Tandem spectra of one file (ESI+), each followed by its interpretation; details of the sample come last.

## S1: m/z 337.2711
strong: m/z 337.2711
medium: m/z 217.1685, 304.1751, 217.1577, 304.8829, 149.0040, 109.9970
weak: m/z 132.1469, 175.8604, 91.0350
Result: Ion formula C19H38NaO3+; adduct and structure open. This ion alone may not settle the call. Retention time: 1495 s.

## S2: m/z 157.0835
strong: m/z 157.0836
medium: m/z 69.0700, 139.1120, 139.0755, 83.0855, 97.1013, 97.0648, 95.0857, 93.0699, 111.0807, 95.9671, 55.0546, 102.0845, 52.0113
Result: Tentative composition C6H14NaO3+. The call may need more than this one scan. Retention time: 1498 s.

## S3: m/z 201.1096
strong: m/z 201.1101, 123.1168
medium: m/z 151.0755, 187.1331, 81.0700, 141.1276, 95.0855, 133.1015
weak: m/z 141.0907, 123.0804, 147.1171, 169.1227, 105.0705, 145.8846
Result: Tentative composition C8H18NaO4+. This scan alone may not settle the call. Retention time: 1499 s.

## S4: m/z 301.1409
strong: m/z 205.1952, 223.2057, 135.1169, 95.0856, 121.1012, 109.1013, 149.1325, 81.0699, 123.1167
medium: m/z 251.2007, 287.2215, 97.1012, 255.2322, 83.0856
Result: Ion formula C16H22NaO4+; adduct and structure open. Class: Benzene and substituted derivatives. This ion alone may not settle the call. Retention time: 1502 s.
Peak assignments: 81.0699: C6H9+; 83.0856: C6H11+; 95.0856: C7H11+; 97.1012: C7H13+; 109.1013: C8H13+ loss of C8H9NaO4; 121.1012: C9H13+ loss of C7H9NaO4; 123.1167: C9H15+ loss of C7H7NaO4; 135.1169: C10H15+ loss of C6H7NaO4; 149.1325: C11H17+ loss of C5H5NaO4

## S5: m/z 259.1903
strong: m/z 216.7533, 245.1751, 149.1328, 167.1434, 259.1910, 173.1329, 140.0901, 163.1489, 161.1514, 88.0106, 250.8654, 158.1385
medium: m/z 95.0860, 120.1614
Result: Tentative composition C14H27O4+. This scan alone may not settle the call. Retention time: 1504 s.

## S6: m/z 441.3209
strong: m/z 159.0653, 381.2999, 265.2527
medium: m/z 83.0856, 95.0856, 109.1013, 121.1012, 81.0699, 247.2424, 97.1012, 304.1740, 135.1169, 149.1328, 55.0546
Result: Ion C25H45O6+, likely [M+H]+ of C25H44O6; structure open. Class: Glycerolipids. Retention time: 1508 s.
Peak assignments: 55.0546: C4H7+; 81.0699: C6H9+; 83.0856: C6H11+; 95.0856: C7H11+; 97.1012: C7H13+; 109.1013: C8H13+; 121.1012: C9H13+; 135.1169: C10H15+; 149.1328: C11H17+; 159.0653: C7H11O4+; 247.2424: C18H31+ loss of C7H14O6; 265.2527: C18H33O+ loss of C7H12O5; 381.2999: C23H41O4+ loss of C2H4O2

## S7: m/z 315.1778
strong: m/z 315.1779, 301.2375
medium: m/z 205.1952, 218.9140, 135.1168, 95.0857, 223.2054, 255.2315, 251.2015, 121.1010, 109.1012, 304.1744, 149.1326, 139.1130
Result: By mass alone: 149.1326 C11H17+, 135.1168 C10H15+, 121.1010 C9H13+, 109.1012 C8H13+, 95.0857 C7H11+. Retention time: 1514 s.

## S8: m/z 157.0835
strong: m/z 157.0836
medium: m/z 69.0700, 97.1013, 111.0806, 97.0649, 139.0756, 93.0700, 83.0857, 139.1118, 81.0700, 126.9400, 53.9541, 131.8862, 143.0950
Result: Tentative composition C6H14NaO3+. This scan alone may not settle the call. Retention time: 1519 s.

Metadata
Listed for the study as a whole: Synechococcus, environmental samples
Instrument: Q Exactive HF
Preparation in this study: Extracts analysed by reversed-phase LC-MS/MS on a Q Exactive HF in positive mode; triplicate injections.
Sample metadata: method: positive mode LC-MS/MS, Q Exactive HF
Title: DOM Interlab-LCMS 2021 - Lab24
Tags: InterLab Study, DOM
MassIVE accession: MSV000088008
